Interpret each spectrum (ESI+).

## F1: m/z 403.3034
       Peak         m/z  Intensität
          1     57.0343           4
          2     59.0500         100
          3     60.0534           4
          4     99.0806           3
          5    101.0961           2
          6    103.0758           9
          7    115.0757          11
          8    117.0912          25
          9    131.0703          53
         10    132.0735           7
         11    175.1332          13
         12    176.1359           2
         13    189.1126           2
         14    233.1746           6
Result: Small ions: 117.0912 C6H13O2+, 115.0757 C6H11O2+, 103.0758 C5H11O2+. Observed at 3.2 min.

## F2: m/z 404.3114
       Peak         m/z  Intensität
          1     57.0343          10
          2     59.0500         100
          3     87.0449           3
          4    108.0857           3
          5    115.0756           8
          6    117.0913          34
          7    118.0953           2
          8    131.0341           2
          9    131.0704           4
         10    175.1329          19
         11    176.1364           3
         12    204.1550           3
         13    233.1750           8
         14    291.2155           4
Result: Small ions: 117.0913 C6H13O2+, 115.0756 C6H11O2+. Observed at 3.3 min.

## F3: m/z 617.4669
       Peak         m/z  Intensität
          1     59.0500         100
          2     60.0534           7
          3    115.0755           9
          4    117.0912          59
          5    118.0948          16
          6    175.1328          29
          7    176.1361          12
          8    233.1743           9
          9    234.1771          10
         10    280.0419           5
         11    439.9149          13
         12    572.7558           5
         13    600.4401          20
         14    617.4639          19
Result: Likely PPG (10), CC(O)COC(C)COC(C)COC(C)COC(C)COC(C)COC(C)COC(C)COC(C)COC(C)CO (C30H62O11, [M+NH4]+). Likely class: Organooxygen compounds. The selected precursor is its M+1 isotope peak. Estimated probability 0.75. Observed at 3.3 min.

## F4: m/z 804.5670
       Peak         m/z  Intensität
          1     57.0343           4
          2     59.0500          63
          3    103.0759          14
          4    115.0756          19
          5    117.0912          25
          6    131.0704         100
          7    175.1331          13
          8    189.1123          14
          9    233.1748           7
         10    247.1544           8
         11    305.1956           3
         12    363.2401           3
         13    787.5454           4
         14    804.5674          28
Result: Ion formula probably C39H82NO15+. Estimated probability 0.69. Observed at 3.3 min.
Peaks:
59.0500 = C3H7O+
103.0759 = C5H11O2+
115.0756 = C6H11O2+
117.0912 = C6H13O2+
131.0704 = C6H11O3+
175.1331 = C9H19O3+
189.1123 = C9H17O4+
233.1748 = C12H25O4+
247.1544 = C12H23O5+
804.5674 = precursor
Possible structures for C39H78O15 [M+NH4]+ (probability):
0.11 CC(O)COC(C)COC(C)COC(C)COC(C)COC(C)COC(C)COC(C)COC(C)COC(C)COC(C)COC(C)COC(C)C(=O)O (in silico)
0.06 CC(O)COC(C)COC(C)COC(C)COC(C)COC(C)COC(C)COC(C)COC(C)COC(C)COC(C)COC(C)COCCC(=O)O
0.83 other

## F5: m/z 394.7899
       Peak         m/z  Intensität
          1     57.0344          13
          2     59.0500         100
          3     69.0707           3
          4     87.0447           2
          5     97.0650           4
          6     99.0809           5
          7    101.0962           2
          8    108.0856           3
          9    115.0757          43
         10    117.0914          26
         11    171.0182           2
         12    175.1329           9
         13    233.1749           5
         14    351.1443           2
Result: Small ions: 117.0914 C6H13O2+, 115.0757 C6H11O2+, 99.0809 C6H11O+. Observed at 3.3 min.

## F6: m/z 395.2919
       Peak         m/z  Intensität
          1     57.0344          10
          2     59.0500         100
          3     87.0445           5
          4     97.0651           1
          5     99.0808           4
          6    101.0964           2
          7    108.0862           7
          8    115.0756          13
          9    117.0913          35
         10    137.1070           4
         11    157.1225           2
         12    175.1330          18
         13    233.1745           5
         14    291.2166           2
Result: Small ions: 117.0913 C6H13O2+, 115.0756 C6H11O2+. Observed at 3.3 min.

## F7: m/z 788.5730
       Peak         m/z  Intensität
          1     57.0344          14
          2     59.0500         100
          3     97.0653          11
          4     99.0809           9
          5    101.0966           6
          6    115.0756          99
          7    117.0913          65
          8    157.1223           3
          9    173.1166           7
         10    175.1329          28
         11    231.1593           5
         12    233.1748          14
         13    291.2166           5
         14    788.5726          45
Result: Ion formula probably C39H82NO14+. Estimated probability 0.66. Observed at 3.4 min.
Peaks:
57.0344 = C3H5O+
59.0500 = C3H7O+
97.0653 = C6H9O+
99.0809 = C6H11O+
101.0966 = C6H13O+
115.0756 = C6H11O2+
117.0913 = C6H13O2+
175.1329 = C9H19O3+
231.1593 = C12H23O4+
233.1748 = C12H25O4+
788.5726 = precursor

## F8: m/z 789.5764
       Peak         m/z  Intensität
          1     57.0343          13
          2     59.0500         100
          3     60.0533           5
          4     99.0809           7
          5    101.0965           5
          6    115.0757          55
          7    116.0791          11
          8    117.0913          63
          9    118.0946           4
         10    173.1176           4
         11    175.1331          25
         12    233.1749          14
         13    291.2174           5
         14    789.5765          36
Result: Small ions: 117.0913 C6H13O2+, 115.0757 C6H11O2+, 99.0809 C6H11O+. Observed at 3.4 min.

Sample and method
Species: Natronolimnobius baerhuensis
Instrument: Q Exactive
Strain: JCM 12253
Material: archaeal cells, intact polar lipids
Data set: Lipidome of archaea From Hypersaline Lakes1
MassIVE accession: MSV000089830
